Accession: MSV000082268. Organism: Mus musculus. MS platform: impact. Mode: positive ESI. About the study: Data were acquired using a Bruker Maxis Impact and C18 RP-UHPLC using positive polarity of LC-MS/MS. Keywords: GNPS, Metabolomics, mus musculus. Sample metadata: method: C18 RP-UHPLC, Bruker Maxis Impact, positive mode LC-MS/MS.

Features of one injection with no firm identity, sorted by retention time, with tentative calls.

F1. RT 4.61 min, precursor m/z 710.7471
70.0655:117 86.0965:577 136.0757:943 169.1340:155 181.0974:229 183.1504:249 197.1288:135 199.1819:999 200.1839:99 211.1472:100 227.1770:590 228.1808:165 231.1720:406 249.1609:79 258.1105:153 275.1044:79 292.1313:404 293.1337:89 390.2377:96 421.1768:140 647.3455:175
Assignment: Fragments with one fitting formula: 169.1340 C9H17N2O+, 86.0965 C5H12N+, 70.0655 C4H8N+. Possible markers: 86.0965 (leucine or isoleucine immonium). No formula scored well. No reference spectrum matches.

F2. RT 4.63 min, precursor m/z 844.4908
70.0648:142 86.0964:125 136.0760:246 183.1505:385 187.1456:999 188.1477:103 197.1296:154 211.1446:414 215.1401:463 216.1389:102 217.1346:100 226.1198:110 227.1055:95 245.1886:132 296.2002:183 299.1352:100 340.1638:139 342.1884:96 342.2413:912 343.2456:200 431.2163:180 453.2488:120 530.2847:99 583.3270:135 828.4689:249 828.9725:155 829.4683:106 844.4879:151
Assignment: Fragments with one fitting formula: 136.0760 C8H10NO+, 86.0964 C5H12N+, 70.0648 C4H8N+. Possible markers: 136.0760 (tyrosine immonium). No formula scored well. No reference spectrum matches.

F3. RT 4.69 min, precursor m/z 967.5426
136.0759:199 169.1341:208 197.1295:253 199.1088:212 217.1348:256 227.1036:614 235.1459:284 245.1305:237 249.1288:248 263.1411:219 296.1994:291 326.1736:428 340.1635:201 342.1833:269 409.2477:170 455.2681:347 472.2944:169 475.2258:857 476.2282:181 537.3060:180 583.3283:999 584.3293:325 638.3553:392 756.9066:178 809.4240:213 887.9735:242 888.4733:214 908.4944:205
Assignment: Fragments with one fitting formula: 169.1341 C9H17N2O+, 136.0759 C8H10NO+. Possible markers: 136.0759 (tyrosine immonium). No formula scored well. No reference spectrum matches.

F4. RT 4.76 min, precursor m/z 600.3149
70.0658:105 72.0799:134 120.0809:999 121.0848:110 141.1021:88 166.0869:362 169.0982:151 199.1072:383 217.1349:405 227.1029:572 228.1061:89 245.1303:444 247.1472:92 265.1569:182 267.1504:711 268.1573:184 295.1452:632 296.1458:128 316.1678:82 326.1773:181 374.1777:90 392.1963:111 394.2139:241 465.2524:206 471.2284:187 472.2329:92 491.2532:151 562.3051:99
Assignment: Fragments with one fitting formula: 120.0809 C8H10N+, 72.0799 C4H10N+, 70.0658 C4H8N+. Possible markers: 120.0809 (phenylalanine immonium). No formula scored well. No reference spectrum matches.

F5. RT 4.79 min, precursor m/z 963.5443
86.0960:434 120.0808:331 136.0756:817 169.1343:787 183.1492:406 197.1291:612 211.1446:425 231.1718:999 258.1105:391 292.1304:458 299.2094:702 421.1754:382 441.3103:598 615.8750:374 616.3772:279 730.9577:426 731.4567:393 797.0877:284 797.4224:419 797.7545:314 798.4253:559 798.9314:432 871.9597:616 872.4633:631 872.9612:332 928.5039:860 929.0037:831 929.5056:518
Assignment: Neutral losses: H2O + NH3 to 928.5039. Fragments with one fitting formula: 169.1343 C9H17N2O+, 120.0808 C8H10N+, 86.0960 C5H12N+. Possible markers: 120.0808 (phenylalanine immonium), 86.0960 (leucine or isoleucine immonium). No formula scored well. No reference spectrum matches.

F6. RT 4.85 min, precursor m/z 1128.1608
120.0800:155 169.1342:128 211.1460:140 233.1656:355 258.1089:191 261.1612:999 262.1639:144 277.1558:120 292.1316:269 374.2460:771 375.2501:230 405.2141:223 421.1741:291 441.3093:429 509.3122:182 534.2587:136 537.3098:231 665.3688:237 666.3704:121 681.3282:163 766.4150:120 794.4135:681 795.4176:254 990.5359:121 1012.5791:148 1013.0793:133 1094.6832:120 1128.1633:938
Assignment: Fragments with one fitting formula: 169.1342 C9H17N2O+, 120.0800 C8H10N+. Possible markers: 120.0800 (phenylalanine immonium). No formula scored well. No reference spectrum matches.

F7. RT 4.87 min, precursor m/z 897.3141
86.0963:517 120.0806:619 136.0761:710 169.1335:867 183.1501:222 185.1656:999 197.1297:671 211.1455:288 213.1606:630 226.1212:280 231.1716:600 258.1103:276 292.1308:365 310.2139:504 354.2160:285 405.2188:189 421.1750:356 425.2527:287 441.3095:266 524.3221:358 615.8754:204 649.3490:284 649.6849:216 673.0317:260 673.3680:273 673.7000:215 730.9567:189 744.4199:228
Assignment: Fragments with one fitting formula: 136.0761 C8H10NO+, 120.0806 C8H10N+, 86.0963 C5H12N+. Possible markers: 136.0761 (tyrosine immonium), 120.0806 (phenylalanine immonium), 86.0963 (leucine or isoleucine immonium). No formula scored well. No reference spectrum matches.

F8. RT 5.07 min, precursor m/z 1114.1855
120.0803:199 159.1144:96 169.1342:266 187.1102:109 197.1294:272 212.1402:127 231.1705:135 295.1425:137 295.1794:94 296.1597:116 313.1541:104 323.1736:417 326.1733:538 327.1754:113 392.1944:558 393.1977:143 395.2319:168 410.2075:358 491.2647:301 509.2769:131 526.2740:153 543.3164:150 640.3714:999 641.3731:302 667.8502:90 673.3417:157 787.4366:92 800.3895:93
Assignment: Fragments with one fitting formula: 169.1342 C9H17N2O+, 120.0803 C8H10N+. Possible markers: 120.0803 (phenylalanine immonium). No formula scored well. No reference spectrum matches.

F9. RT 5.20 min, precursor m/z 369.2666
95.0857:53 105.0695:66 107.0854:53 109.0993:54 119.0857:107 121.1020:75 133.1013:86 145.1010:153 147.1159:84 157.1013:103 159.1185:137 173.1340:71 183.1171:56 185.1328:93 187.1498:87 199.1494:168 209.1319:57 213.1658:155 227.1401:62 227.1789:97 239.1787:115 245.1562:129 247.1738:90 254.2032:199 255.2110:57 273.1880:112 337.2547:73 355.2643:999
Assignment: Tentative composition C21H37O5+. Another ion of the same compound would help confirm this. Much of the strong signal is not assigned to this ion.

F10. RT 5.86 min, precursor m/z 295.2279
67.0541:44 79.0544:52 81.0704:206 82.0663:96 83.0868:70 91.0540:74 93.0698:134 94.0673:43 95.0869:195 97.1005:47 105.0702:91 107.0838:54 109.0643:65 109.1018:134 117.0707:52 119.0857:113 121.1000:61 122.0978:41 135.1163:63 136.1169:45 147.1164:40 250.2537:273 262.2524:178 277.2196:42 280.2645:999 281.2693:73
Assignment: Tentative composition C18H31O3+. The call may need more than this one scan. Much of the strong signal is not assigned to this ion.

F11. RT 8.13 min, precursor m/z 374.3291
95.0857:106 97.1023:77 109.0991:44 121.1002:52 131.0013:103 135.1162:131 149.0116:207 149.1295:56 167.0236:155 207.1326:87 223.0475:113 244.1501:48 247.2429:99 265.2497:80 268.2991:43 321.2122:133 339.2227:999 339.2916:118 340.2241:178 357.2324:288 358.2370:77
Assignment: The ion is C21H44NO4+. This scan alone may not settle the call. Much of the strong signal is not assigned to this ion.

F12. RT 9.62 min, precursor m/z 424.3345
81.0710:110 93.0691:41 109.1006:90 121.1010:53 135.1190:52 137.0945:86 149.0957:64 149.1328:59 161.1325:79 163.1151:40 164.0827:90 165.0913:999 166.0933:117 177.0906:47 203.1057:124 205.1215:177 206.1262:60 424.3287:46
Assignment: Fragments with one fitting formula: 161.1325 C12H17+, 149.1328 C11H17+, 121.1010 C9H13+, 109.1006 C8H13+. No formula scored well. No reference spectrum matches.

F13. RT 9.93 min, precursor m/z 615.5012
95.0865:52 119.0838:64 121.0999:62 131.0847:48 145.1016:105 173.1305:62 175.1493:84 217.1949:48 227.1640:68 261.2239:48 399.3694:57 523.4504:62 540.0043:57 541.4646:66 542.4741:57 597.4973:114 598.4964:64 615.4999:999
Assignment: Tentative composition C39H67O5+.
